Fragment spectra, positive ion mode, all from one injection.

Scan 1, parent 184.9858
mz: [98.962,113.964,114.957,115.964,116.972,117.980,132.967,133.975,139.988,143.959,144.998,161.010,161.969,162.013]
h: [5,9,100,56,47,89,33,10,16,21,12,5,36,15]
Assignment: Likely inorganic or metal-containing ion. Retention 35 s.

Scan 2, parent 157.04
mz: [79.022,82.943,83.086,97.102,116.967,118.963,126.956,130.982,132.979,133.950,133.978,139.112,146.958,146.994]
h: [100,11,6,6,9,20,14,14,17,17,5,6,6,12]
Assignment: Possibly a dimer of the ion at 79.022. Retention 40 s.

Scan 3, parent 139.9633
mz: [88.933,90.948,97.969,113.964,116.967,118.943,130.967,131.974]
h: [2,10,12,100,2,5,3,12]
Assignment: Likely inorganic or metal-containing ion. Retention 41 s.

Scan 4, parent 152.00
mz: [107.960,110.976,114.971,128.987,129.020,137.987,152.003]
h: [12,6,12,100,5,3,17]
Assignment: Likely inorganic or metal-containing ion. Retention 43 s.

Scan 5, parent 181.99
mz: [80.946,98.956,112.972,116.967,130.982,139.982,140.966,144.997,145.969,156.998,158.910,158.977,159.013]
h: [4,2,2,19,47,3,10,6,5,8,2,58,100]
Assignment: Likely inorganic or metal-containing ion. Retention 44 s.

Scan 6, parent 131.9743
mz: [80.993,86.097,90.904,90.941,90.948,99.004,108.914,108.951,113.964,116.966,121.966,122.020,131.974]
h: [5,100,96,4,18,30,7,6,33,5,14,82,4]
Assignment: No confident match or formula. Retention 44 s.

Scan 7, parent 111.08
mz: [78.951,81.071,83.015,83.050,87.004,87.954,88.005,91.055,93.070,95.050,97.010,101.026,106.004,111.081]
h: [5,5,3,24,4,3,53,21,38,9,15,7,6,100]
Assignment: No annotation. Retention 55 s.

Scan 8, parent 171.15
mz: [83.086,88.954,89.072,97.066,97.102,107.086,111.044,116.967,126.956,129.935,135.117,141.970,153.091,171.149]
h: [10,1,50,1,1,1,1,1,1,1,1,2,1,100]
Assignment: By mass alone: 89.072 C3H9N2O+, 83.086 C6H11+. Retention 69 s.

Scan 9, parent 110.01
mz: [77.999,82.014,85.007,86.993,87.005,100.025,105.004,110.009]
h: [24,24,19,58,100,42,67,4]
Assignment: Reads as magnesium adduct ion (MgC3H4NO2+). Retention 83 s.

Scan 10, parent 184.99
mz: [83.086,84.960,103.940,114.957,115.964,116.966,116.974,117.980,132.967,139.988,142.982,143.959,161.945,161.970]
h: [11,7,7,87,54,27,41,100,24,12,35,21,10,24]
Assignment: Likely inorganic or metal-containing ion. Retention 96 s.

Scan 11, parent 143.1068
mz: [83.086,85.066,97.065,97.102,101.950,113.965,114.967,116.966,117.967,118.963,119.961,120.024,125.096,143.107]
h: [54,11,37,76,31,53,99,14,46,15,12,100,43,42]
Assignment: By mass alone: 97.102 C7H13+, 83.086 C6H11+. Retention 110 s.

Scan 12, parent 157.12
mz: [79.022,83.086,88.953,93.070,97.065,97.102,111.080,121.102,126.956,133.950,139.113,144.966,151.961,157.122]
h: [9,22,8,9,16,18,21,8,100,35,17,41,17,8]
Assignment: By mass alone: 83.086 C6H11+. Retention 131 s.

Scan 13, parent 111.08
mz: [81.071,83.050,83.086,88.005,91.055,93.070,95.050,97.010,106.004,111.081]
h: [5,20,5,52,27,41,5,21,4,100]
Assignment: By mass alone: 83.086 C6H11+. Retention 133 s.

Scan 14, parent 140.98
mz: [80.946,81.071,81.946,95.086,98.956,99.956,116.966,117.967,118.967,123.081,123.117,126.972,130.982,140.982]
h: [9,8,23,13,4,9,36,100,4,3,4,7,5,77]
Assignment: Likely inorganic or metal-containing ion. Retention 171 s.

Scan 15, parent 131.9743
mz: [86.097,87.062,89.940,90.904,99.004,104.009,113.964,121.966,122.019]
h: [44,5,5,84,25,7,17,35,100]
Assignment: No confident match or formula. Retention 175 s.

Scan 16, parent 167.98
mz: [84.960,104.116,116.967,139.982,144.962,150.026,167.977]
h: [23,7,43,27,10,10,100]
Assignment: Likely inorganic or metal-containing ion. Retention 244 s.

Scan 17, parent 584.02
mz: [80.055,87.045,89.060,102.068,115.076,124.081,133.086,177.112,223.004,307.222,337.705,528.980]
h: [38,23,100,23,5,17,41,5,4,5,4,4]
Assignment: By mass alone: 89.060 C4H9O2+, 87.045 C4H7O2+. Often a marker: 89.060 (polyethylene glycol unit); isomers are possible. Retention 286 s.

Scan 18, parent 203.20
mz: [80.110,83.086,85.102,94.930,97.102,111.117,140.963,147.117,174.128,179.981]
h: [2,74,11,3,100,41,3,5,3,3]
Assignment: By mass alone: 85.102 C6H13+. Retention 311 s.

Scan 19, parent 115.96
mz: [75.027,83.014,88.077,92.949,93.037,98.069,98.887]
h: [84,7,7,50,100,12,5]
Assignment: No annotation. Retention 341 s.

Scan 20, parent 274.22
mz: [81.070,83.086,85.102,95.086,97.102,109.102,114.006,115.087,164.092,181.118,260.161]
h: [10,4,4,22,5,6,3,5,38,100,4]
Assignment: By mass alone: 95.086 C7H11+. Retention 349 s.

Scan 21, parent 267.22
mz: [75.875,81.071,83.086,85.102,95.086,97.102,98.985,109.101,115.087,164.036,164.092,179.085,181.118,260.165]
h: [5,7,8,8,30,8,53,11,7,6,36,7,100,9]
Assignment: By mass alone: 115.087 C5H11N2O+. Retention 406 s.

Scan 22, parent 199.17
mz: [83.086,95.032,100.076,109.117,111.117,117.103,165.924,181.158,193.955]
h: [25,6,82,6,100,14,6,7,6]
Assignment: By mass alone: 111.117 C8H15+, 83.086 C6H11+. Retention 452 s.

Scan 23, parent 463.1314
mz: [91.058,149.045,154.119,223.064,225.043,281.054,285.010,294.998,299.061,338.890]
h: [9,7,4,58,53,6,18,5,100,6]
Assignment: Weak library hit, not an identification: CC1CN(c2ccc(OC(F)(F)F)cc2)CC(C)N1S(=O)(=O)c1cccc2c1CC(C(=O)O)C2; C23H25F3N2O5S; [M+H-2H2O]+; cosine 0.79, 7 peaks. Retention 461 s.

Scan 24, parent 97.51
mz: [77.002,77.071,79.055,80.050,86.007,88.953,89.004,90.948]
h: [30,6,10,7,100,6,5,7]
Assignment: Not annotated. Retention 476 s.

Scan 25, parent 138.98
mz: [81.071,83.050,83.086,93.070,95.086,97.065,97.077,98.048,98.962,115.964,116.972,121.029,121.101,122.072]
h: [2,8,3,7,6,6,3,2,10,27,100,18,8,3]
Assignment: Reads as nickel adduct ion (NiC4H5N2+). Retention 496 s.

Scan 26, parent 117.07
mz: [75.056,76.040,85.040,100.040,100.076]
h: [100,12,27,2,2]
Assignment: Unknown. Retention 539 s.

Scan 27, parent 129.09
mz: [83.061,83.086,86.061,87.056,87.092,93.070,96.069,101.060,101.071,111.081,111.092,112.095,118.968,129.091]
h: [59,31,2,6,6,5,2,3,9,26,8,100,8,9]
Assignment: By mass alone: 101.071 C4H9N2O+, 87.092 C4H11N2+, 83.086 C6H11+. Retention 580 s.

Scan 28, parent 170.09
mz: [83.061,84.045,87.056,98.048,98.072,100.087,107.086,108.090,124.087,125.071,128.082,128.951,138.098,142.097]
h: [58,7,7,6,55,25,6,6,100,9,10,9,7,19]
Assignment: By mass alone: 87.056 C3H7N2O+. Retention 596 s.

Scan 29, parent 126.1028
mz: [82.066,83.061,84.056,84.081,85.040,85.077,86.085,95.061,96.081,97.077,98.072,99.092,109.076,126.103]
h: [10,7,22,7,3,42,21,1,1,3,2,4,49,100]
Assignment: By mass alone: 99.092 C5H11N2+, 85.077 C4H9N2+, 84.081 C5H10N+. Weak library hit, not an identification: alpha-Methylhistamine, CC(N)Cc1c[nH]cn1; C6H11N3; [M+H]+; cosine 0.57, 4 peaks. Retention 636 s.

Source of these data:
Instrument: Q Exactive
Run type: standard
Method: Q Exactive
Dose: 100 pM
Material: mixture of 137 standard compounds
Title: 137 Standarts QE No Background
